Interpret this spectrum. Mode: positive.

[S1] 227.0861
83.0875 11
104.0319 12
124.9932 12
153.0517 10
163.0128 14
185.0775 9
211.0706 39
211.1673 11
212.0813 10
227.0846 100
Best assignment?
No confident formula. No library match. RT = 2.1 min

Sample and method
Source: Homo sapiens
Instrument: maXis
Clinical group: healthy
Material: facial skin swab
Method: C18 reverse phase, ESI positive, maXis
Extract: ethanol-water 1:1
Title: Shiseido skin samples
MassIVE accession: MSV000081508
